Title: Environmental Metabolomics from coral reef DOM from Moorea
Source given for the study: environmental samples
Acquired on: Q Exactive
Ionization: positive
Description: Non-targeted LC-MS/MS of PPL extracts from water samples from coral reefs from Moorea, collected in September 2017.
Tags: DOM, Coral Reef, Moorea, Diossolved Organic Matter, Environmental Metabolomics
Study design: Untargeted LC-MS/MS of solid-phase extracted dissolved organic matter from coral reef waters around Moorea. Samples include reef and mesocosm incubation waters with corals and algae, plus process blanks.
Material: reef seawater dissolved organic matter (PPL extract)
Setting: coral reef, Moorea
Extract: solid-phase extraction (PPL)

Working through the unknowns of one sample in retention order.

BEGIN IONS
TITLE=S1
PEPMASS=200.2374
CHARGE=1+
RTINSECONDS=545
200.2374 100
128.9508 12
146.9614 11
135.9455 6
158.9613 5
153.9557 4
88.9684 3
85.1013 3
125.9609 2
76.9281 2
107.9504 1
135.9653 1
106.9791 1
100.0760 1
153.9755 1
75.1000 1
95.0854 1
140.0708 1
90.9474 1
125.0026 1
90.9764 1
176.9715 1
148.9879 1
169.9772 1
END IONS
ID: Composition C13H30N+; not identified further. This scan alone may not settle the call.

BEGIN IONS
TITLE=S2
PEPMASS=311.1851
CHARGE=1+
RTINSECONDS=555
209.1174 100 C12H17O3+
237.1123 80 C13H17O4+ (loss of C4H10O)
255.1222 16 C13H19O5+ (loss of C4H8)
293.1746 7 C17H25O4+ (loss of H2O)
153.0548 7 C8H9O3+
311.1853 6 C17H27O5+ (precursor)
END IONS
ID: C17H27O5+; most likely C17H26O5 as [M+H]+. No structure assigned. Confidence 0.83.

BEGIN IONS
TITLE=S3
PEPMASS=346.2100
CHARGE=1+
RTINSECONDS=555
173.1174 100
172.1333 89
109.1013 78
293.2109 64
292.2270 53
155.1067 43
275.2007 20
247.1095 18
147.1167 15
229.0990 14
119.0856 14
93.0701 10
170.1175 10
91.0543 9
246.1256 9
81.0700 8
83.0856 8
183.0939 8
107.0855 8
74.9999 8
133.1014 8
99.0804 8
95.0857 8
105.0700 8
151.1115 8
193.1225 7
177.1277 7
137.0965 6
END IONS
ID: Low-mass fragments fit 173.1174 C9H17O3+, 172.1333 C9H18NO2+, 155.1067 C9H15O2+, 147.1167 C11H15+, 137.0965 C9H13O+, 133.1014 C10H13+, 119.0856 C9H11+, 109.1013 C8H13+, 107.0855 C8H11+, 105.0700 C8H9+, 99.0804 C6H11O+, 95.0857 C7H11+, 93.0701 C7H9+, 91.0543 C7H7+, 83.0856 C6H11+, 81.0700 C6H9+.

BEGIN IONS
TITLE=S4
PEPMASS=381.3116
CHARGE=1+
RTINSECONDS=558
329.2474 100
346.2737 38 C22H36NO2+ (loss of H2O + NH3)
381.3134 27 C22H41N2O3+ (precursor)
311.2362 24
328.2634 23 C22H34NO+ (loss of 2 H2O + NH3)
81.0702 19 C6H9+
159.1166 18 C12H15+
121.1014 17 C9H13+
95.0856 17 C7H11+
93.0702 16 C7H9+
135.1165 16 C10H15+
364.2841 13 C22H38NO3+ (loss of NH3)
145.1014 12 C11H13+
347.2585 12
147.1172 11 C11H15+
131.0857 10 C10H11+
107.0855 10 C8H11+
105.0701 10 C8H9+
109.1014 10 C8H13+
318.2792 10 C21H36NO+ (loss of CH5NO2)
133.1013 9 C10H13+
149.1329 9 C11H17+
119.0855 7 C9H11+
173.1330 7 C13H17+
263.1997 7 C17H27O2+
171.1174 7 C13H15+
301.2523 7 C21H33O+ (loss of CH8N2O2)
154.1225 4 C9H16NO+
END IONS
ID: Best ion formula, uncertain: C22H41N2O3+. This scan alone may not settle the call. Confidence 0.76.

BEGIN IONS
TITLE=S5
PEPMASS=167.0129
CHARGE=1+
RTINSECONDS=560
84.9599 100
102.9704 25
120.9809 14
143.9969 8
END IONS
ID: Reads as inorganic or metal-containing ion. Confidence 0.80.

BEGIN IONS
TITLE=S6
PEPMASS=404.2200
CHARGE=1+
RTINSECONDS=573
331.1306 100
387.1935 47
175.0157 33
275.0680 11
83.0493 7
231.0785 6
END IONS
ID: Reads as metal adduct ion. Confidence 0.57.

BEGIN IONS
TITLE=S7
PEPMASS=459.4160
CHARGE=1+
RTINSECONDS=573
256.2634 100 C16H34NO+
186.1489 39 C10H20NO2+
137.0961 13 C9H13O+
427.3895 12 C25H51N2O3+ (loss of CH4O)
274.2738 11 C16H36NO2+
154.1227 10 C9H16NO+
109.1012 7 C8H13+
119.0856 5 C9H11+
95.0855 4 C7H11+
END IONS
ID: Best ion formula, uncertain: C26H55N2O4+. Confidence 0.83.

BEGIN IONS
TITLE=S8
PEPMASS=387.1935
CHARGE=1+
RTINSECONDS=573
331.1305 100 C17H24KO4+ (loss of C4H8)
175.0156 51 C8H8KO2+
275.0678 13 C13H16KO4+
387.1933 13 C21H32KO4+ (precursor)
83.0493 11 C5H7O+
231.0782 8 C12H16KO2+
101.0599 5 C5H9O2+
227.0470 4 C12H12KO2+
END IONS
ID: Best ion formula, uncertain: C21H32KO4+. This scan alone may not settle the call. Confidence 0.80.

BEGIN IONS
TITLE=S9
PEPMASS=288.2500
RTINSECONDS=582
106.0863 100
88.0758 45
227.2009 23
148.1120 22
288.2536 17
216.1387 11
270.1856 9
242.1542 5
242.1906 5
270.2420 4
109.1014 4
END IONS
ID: Low-mass fragments fit 88.0758 C4H10NO+.

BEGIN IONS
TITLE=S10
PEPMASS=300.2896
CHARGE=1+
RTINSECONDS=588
282.2790 100 C18H36NO+ (loss of H2O)
300.2899 22 C18H38NO2+ (precursor)
100.0757 14 C5H10NO+
86.0601 6 C4H8NO+
END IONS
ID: A weak lead: SPB 18:1;O2, C18H37NO2, [M+H]+. Confidence 0.59.

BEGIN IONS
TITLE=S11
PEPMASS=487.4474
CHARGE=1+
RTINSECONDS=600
284.2947 100 C18H38NO+
186.1490 36 C10H20NO2+
137.0962 12 C9H13O+
455.4211 11 C27H55N2O3+ (loss of CH4O)
302.3050 11 C18H40NO2+
154.1227 10 C9H16NO+
109.1012 7 C8H13+
END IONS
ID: Best ion formula, uncertain: C28H59N2O4+. Confidence 0.65.

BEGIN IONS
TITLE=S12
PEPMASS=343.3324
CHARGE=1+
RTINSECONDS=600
282.2788 100 C18H36NO+ (loss of C2H7NO)
280.2637 49 C18H34NO+ (loss of C2H9NO)
81.0700 24 C6H9+
263.2372 23
245.2266 23
343.3324 22 C20H43N2O2+ (precursor)
95.0855 22 C7H11+
80.9479 21
109.1012 16 C8H13+
326.3066 15 C20H40NO2+ (loss of NH3)
121.1012 9 C9H13+
123.1168 7 C9H15+
95.0161 6
83.0856 6 C6H11+
97.1014 6 C7H13+
147.1168 5 C11H15+
90.9767 5
149.1334 5 C11H17+
139.0755 5 C8H11O2+
307.2276 5
156.1404 4
105.0334 4
END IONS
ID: C20H43N2O2+; most likely C20H42N2O2 as [M+H]+. No structure assigned. Confidence 0.78.

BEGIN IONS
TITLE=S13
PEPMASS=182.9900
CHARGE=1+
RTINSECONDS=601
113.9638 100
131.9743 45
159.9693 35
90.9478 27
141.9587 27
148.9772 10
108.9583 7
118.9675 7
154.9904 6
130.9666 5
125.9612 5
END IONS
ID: Reads as inorganic or metal-containing ion. Confidence 0.80.

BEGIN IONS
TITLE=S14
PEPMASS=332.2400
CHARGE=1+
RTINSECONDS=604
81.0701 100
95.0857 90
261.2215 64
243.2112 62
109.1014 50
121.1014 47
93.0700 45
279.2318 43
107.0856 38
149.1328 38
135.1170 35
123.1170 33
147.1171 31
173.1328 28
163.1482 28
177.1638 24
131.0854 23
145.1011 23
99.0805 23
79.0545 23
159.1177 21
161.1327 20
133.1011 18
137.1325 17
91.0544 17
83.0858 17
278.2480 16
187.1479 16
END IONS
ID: Low-mass fragments fit 173.1328 C13H17+, 163.1482 C12H19+, 161.1327 C12H17+, 149.1328 C11H17+, 147.1171 C11H15+, 145.1011 C11H13+, 137.1325 C10H17+, 135.1170 C10H15+, 133.1011 C10H13+, 131.0854 C10H11+, 123.1170 C9H15+, 121.1014 C9H13+, 109.1014 C8H13+, 107.0856 C8H11+, 99.0805 C6H11O+, 95.0857 C7H11+, 93.0700 C7H9+, 91.0544 C7H7+, 83.0858 C6H11+, 81.0701 C6H9+, 79.0545 C6H7+. Commonly read as 91.0544 (benzyl or tropylium), though other structures fit.

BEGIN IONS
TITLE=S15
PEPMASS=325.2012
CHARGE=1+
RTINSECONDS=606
237.1123 100 C13H17O4+ (loss of C5H12O)
209.1176 92 C12H17O3+
277.2162 83
170.1179 75
294.2428 43
107.0858 22 C8H11+
269.1385 20 C14H21O5+ (loss of C4H8)
151.1118 16 C10H15O+
93.0701 14 C7H9+
161.1322 13 C12H17+
135.0799 13 C9H11O+
153.0912 12 C9H13O2+
125.0960 12 C8H13O+
109.1013 11 C8H13+
154.1228 11
81.0700 11 C6H9+
149.1327 11 C11H17+
79.0544 9 C6H7+
153.0548 9 C8H9O3+
135.1171 8 C10H15+
293.1740 8 C17H25O4+ (loss of CH4O)
259.2068 8
147.1167 8 C11H15+
95.0492 7 C6H7O+
119.0859 7 C9H11+
121.1012 4 C9H13+
95.0856 4 C7H11+
111.0438 4 C6H7O2+
END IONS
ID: C18H29O5+; most likely C18H28O5 as [M+H]+. No structure assigned. This scan alone may not settle the call. Confidence 0.76.
